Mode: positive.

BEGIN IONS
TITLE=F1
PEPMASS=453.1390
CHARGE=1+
123.0442 45 C7H7O2+
124.0492 4
139.0389 100 C7H7O3+
140.0443 8
147.0439 11 C9H7O2+
151.0408 3
165.0545 19 C9H9O3+
207.0684 6
291.0862 28 C15H15O6+
292.0946 6
END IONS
Tentatively Catechin 7-O-glucopyranoside, OCC1OC(Oc2cc(O)c3c(c2)OC(c2ccc(O)c(O)c2)C(O)C3)C(O)C(O)C1O or a related isomer (C21H24O11, [M+H]+). (p = 0.50). tR 53 s.
Ranked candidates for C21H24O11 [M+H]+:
Catechin 7-O-glucopyranoside, OCC1OC(Oc2cc(O)c3c(c2)OC(c2ccc(O)c(O)c2)C(O)C3)C(O)C(O)C1O 50%
Catechin-5-O-glucoside, OCC1OC(Oc2cc(O)cc3c2CC(O)C(c2ccc(O)c(O)c2)O3)C(O)C(O)C1O 17%
Catechin 4'-O-glucopyranoside, OCC1OC(Oc2ccc(C3Oc4cc(O)cc(O)c4CC3O)cc2O)C(O)C(O)C1O 7%
Catechin 3'-glucoside, OCC1OC(Oc2cc(C3Oc4cc(O)cc(O)c4CC3O)ccc2O)C(O)C(O)C1O 5%
other 21%

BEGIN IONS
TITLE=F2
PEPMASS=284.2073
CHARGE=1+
89.0602 68 C4H9O2+
109.0662 9
133.0861 52 C6H13O3+
177.1149 11
183.1148 8
199.0674 12
217.0753 17
239.1486 100 C10H23O6+ loss of C2H7N
240.1567 13
245.0696 17
END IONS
Likely formula C12H26O6 ([M+NH4]+, ion C12H30NO6+). This scan alone may not settle the call. (p = 0.76). tR 55 s.
Ranked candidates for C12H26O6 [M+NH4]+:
3,6,9,12,15-Pentaoxaheptadecan-1-ol, CCOCCOCCOCCOCCOCCO 39%
other 61%

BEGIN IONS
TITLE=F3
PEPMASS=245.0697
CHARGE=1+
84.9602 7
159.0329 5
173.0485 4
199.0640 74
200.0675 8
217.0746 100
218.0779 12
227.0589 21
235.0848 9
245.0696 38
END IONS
Likely metal adduct ion. (p = 0.85). tR 56 s.

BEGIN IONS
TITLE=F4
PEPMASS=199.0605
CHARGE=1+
95.0496 37 C6H7O+
99.0444 10 C5H7O2+
123.0443 26 C7H7O2+ loss of C2H4O3
139.0753 9
140.0467 100 C7H8O3+•
155.0702 27 C8H11O3+ loss of CO2
162.0798 9
164.0700 13
171.0853 42
199.0635 17
END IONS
Tentatively Syringic acid, COc1cc(C(=O)O)cc(OC)c1O or a related isomer (C9H10O5, [M+H]+). Class: Benzene and substituted derivatives. (p = 0.53). tR 57 s.
Ranked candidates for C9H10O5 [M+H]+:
Syringic acid, COc1cc(C(=O)O)cc(OC)c1O 33%
3-Hydroxy-4,5-dimethoxybenzoic acid, COc1cc(C(=O)O)cc(O)c1OC 16%
other 51%

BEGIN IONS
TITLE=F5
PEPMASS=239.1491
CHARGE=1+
89.0602 100 C4H9O2+
99.0444 8 C5H7O2+
133.0860 44 C6H13O3+
163.0752 10
195.1228 10 C8H19O5+ loss of C2H4O
199.0638 13
217.0744 17
223.0478 10
223.0979 8
239.1529 9
END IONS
Tentatively pentaethylene glycol, OCCOCCOCCOCCOCCO or a related isomer (C10H22O6, [M+H]+). (p = 0.58). tR 57 s.
Ranked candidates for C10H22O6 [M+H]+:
pentaethylene glycol, OCCOCCOCCOCCOCCO 43%
other 57%

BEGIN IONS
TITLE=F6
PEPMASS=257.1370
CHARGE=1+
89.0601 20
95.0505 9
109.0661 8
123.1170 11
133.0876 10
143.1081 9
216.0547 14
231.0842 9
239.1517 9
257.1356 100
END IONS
By mass alone: 123.1170 C9H15+, 89.0601 C4H9O2+. tR 63 s.

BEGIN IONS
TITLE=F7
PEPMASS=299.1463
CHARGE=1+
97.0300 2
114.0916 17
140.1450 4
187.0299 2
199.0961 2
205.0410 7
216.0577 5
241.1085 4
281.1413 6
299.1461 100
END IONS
By mass alone: 114.0916 C6H12NO+. tR 64 s.

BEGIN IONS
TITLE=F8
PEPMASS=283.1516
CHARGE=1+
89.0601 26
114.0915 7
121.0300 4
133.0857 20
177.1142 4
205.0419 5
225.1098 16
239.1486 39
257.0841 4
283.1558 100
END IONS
By mass alone: 133.0857 C6H13O3+, 114.0915 C6H12NO+, 89.0601 C4H9O2+. tR 65 s.

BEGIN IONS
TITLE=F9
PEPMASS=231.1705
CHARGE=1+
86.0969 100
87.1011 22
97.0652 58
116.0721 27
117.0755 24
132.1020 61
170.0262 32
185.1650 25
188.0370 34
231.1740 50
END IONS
Precursor loses CH2O2 to 185.1650. By mass alone: 132.1020 C6H14NO2+, 97.0652 C6H9O+, 86.0969 C5H12N+. Ranked ion formulas (unconfirmed): C11H23N2O3+, score 0.37. tR 67 s.

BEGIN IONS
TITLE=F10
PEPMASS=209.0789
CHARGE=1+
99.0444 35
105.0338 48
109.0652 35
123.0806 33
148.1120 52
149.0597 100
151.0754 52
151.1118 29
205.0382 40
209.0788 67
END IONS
By mass alone: 109.0652 C7H9O+, 99.0444 C5H7O2+. tR 68 s.

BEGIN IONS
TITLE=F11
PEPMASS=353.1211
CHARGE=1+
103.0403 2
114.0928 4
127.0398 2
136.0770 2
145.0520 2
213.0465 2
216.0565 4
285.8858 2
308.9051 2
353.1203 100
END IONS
Best ion formula, uncertain: C15H22NaO8+. This ion alone may not settle the call. tR 68 s.

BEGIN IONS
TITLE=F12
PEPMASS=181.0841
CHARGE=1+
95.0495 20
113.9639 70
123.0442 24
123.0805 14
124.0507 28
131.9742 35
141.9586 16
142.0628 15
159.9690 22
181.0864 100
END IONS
By mass alone: 124.0507 C5H6N3O+, 123.0442 C7H7O2+. tR 68 s.

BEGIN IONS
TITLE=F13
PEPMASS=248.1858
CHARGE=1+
81.0710 7
85.0660 7
111.0816 4
113.0361 7
121.1027 4
124.0884 9
136.0733 100
162.0930 7
167.1068 16 C10H15O2+ loss of C2H11NO2
185.1172 12 C10H17O3+ loss of C2H9NO
END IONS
Best ion formula, uncertain: C12H26NO4+. (p = 0.56). tR 70 s.

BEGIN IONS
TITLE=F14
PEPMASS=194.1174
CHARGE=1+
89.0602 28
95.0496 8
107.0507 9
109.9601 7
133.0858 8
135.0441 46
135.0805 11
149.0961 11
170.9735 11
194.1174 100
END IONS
Ion formula C11H16NO2+; adduct and structure open. tR 70 s.

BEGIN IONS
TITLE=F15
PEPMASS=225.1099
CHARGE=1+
95.0862 6 C7H11+
99.0445 8 C5H7O2+
109.1015 7 C8H13+
111.0807 17 C7H11O+
113.0601 7 C6H9O2+
114.0916 62
123.0807 8
151.1118 6 C10H15O+ loss of H3NaO3
207.1001 9 C10H16NaO3+ loss of H2O
225.1096 100 C10H18NaO4+ precursor
END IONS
Best ion formula, uncertain: C10H18NaO4+. (p = 0.85). tR 71 s.
Ranked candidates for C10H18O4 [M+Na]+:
Sebacic acid, O=C(O)CCCCCCCCC(=O)O 12%
other 88%

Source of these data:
Species: Homo sapiens
Acquired on: Q Exactive
Preparation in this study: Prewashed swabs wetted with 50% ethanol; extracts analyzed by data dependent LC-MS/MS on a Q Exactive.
Material: skin and surface swab
Extract: 50% ethanol swab
Project: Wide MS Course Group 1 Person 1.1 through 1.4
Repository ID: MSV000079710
